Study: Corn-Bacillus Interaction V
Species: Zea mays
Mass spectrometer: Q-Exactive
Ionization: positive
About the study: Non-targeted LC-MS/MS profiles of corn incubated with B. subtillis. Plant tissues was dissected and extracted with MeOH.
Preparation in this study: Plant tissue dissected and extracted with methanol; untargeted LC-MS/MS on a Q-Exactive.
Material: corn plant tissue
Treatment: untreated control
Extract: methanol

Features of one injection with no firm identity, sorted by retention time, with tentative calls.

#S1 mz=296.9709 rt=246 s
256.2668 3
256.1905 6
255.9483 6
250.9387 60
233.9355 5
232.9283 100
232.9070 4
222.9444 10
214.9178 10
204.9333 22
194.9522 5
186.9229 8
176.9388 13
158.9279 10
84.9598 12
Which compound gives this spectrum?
Likely inorganic or metal-containing ion. Estimated probability 0.80.

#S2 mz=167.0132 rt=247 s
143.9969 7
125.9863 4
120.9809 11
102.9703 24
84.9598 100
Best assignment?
Likely inorganic or metal-containing ion. Estimated probability 0.80.

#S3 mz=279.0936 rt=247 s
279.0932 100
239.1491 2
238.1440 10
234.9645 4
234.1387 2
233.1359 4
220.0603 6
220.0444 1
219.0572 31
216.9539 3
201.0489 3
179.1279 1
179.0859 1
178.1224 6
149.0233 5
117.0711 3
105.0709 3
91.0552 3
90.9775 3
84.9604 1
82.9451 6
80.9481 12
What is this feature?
Best ion formula, uncertain: C18H16OP+. A better scan would help confirm this.

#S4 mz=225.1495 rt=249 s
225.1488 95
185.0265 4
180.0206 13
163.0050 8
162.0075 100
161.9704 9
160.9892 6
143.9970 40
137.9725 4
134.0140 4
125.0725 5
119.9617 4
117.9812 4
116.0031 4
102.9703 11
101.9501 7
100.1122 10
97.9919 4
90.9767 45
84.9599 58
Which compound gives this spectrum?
Best ion formula, uncertain: C13H21O3+. A better scan would help confirm this. Much of the strong signal is not assigned to this ion.

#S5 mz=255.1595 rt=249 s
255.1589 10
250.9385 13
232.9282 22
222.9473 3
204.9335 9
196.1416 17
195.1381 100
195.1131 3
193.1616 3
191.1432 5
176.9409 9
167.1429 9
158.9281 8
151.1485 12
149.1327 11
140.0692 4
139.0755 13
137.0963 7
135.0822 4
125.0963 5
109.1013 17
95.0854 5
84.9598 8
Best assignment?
C14H23O4+; most likely C14H22O4 as [M+H]+. No structure assigned. Estimated probability 0.88.
Annotated peaks: 95.0854: C7H11+; 109.1013: C8H13+; 125.0963: C8H13O+; 137.0963: C9H13O+; 139.0755: C8H11O2+; 149.1327: C11H17+; 151.1485: C11H19+; 167.1429: C11H19O+ (loss of C3H4O3); 191.1432: C13H19O+ (loss of CH2O2 + H2O); 195.1381: C12H19O2+ (loss of C2H4O2); 255.1589: precursor

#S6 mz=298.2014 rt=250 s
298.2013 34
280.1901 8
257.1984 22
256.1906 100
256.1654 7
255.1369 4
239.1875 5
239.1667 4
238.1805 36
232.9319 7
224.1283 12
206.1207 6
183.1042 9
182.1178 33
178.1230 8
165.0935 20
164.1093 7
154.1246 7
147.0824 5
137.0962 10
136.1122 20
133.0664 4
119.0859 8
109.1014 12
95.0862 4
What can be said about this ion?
Best ion formula, uncertain: C16H28NO4+. Estimated probability 0.81.
Annotated peaks: 109.1014: C8H13+; 119.0859: C9H11+; 136.1122: C9H14N+; 137.0962: C9H13O+; 178.1230: C11H16NO+; 182.1178: C10H16NO2+; 224.1283: C12H18NO3+ (loss of C4H10O); 238.1805: C14H24NO2+ (loss of C2H4O2); 256.1906: C14H26NO3+ (loss of C2H2O); 280.1901: C16H26NO3+ (loss of H2O); 298.2013: precursor

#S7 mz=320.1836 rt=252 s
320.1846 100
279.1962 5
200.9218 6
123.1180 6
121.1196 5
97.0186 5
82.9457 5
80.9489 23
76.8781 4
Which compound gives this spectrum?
The ion is C16H27NNaO4+. Another ion of the same compound would help confirm this.

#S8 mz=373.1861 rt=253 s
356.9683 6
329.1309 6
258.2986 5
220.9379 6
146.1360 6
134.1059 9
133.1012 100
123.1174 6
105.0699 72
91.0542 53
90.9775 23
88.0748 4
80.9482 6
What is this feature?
Low-mass fragments fit 133.1012 C10H13+, 123.1174 C9H15+, 105.0699 C8H9+, 91.0542 C7H7+. Candidate ion formulas, none certain: C18H29O8+ (54% of fragment height); C19H25N4O4+ (64% of fragment height).

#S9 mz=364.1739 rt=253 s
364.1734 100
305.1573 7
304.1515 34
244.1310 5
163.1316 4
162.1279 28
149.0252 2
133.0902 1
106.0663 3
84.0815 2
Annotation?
C17H27NNaO6+; most likely C17H27NO6 as [M+Na]+. No structure assigned. Estimated probability 0.71.
Annotated peaks: 84.0815: C5H10N+; 106.0663: C7H8N+; 162.1279: C11H16N+; 244.1310: C13H19NNaO2+; 304.1515: C15H23NNaO4+ (loss of C2H4O2); 364.1734: precursor

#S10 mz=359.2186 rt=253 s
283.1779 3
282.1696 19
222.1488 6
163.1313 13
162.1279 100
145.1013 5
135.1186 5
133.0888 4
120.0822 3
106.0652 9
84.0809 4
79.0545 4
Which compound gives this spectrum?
Best ion formula, uncertain: C17H31N2O6+. Another ion of the same compound would help confirm this. Estimated probability 0.69.
Annotated peaks: 79.0545: C6H7+; 84.0809: C5H10N+; 106.0652: C7H8N+; 145.1013: C11H13+; 162.1279: C11H16N+; 222.1488: C13H20NO2+; 282.1696: C15H24NO4+ (loss of C2H7NO2)

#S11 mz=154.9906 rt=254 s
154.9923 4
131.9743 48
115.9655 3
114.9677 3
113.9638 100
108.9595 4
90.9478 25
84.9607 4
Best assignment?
Likely inorganic or metal-containing ion. Estimated probability 0.80.

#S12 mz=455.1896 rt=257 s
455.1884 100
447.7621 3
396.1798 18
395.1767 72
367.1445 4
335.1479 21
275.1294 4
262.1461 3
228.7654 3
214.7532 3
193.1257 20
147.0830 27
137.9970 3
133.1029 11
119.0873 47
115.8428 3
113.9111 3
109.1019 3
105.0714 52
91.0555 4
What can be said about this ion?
Best ion formula, uncertain: C20H32NaO10+. A better scan would help confirm this. Much of the strong signal is not assigned to this ion.

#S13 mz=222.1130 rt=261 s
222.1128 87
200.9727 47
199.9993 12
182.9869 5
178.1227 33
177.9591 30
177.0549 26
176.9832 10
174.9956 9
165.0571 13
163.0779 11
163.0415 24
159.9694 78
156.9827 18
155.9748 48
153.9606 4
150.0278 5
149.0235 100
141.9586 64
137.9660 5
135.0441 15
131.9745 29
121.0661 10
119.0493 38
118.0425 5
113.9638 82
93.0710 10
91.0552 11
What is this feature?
The ion is C12H16NO3+. A better scan would help confirm this. Much of the strong signal is not assigned to this ion.

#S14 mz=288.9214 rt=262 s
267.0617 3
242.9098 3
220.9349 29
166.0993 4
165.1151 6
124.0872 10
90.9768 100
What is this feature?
Likely inorganic or metal-containing ion. Estimated probability 0.80.

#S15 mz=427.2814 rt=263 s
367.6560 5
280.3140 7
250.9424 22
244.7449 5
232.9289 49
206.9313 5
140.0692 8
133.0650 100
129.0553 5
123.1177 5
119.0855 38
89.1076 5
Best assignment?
Low-mass fragments fit 129.0553 C6H9O3+, 123.1177 C9H15+, 119.0855 C9H11+.

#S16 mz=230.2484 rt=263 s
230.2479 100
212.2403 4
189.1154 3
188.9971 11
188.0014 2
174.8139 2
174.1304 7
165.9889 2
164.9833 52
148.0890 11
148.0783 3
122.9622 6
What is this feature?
The ion is C14H32NO+. A better scan would help confirm this.

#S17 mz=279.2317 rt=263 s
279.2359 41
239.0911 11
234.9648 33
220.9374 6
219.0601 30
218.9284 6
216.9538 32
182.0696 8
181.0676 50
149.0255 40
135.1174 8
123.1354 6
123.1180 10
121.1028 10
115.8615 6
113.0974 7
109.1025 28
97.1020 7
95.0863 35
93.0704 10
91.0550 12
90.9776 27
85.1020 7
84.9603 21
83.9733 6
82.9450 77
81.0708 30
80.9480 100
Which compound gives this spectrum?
The ion is C18H31O2+. A better scan would help confirm this. Much of the strong signal is not assigned to this ion.

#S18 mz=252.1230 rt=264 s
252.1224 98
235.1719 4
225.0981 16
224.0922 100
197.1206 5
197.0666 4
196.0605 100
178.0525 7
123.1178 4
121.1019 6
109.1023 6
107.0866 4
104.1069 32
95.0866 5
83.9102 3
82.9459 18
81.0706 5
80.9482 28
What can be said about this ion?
[M+H]+ of C13H17NO4, probably CCOC(=O)c1cc(C(=O)OCC)c(C)nc1C. Estimated probability 0.74.
Possible structures for C13H17NO4 [M+H]+ (probability): CCOC(=O)c1cc(C(=O)OCC)c(C)nc1C, p=0.74; other, p=0.26
Annotated peaks: 81.0706: C6H9+; 95.0866: C7H11+; 104.1069: C5H14NO+; 107.0866: C8H11+; 109.1023: C8H13+; 121.1019: C9H13+; 123.1178: C9H15+; 196.0605: C9H10NO4+ (loss of C4H8); 224.0922: C11H14NO4+ (loss of C2H4); 252.1224: precursor

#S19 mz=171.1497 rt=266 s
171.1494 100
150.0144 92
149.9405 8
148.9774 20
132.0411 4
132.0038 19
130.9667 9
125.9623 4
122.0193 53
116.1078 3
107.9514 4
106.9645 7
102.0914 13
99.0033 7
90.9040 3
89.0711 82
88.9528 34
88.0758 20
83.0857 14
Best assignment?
Best ion formula, uncertain: C9H19N2O+. The call may need more than this one scan.
